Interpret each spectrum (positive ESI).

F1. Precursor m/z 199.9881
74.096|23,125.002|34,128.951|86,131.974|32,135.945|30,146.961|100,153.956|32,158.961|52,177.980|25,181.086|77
Reads as iron adduct ion (FeC5H8N2O3+). tR 75 s.

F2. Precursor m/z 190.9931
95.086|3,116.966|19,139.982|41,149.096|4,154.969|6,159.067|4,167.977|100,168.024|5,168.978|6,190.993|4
Reads as inorganic or metal-containing ion. tR 79 s.

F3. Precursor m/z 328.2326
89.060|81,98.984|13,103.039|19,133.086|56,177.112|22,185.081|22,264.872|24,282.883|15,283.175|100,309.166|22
Ion formula probably C14H34NO7+. tR 79 s.
Assigned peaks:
- 89.060 = C4H9O2+
- 103.039 = C4H7O3+
- 133.086 = C6H13O3+ loss of C8H21NO4
- 177.112 = C8H17O4+ loss of C6H17NO3
- 283.175 = C12H27O7+ loss of C2H7N
Chance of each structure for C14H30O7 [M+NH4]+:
- CCOCCOCCOCCOCCOCCOCCO: 28%
- CCC(O)COCCOCCOCCOCCOCCO: 7%
- none of these: 65%

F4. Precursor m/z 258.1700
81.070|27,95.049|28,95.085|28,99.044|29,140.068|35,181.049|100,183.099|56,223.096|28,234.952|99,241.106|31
Ion formula probably C13H24NO4+. tR 80 s.

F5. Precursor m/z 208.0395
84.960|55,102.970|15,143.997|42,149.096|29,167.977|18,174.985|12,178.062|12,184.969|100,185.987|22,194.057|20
No confident match or formula. tR 80 s.

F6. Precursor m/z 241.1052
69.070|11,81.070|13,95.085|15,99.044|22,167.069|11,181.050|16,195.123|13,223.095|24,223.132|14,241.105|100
Ion formula probably C10H18NaO5+. Another ion of the same compound would help confirm this. tR 81 s.
Assigned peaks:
- 69.070 = C5H9+ loss of C5H9NaO5
- 81.070 = C6H9+ loss of C4H9NaO5
- 95.085 = C7H11+ loss of C3H7NaO5
- 99.044 = C5H7O2+ loss of C5H11NaO3
- 167.069 = C9H11O3+ loss of CH7NaO2
- 241.105 = C10H18NaO5+ (precursor)

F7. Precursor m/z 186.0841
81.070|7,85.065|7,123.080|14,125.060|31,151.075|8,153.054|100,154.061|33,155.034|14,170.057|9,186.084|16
Ion C9H13O4+, likely [M+H]+ of C9H12O4; structure open. The selected precursor is its M+1 isotope peak. tR 81 s.

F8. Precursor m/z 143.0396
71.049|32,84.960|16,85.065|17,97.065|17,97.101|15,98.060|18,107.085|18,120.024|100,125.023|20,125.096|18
By mass alone: 98.060 C5H8NO+, 97.065 C6H9O+, 71.049 C4H7O+. tR 81 s.

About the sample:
Acquired on: Q Exactive
Run type: blank
Method: C18 positive ESI Q Exactive Plus
Project: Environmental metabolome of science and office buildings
Keywords: built environment
MassIVE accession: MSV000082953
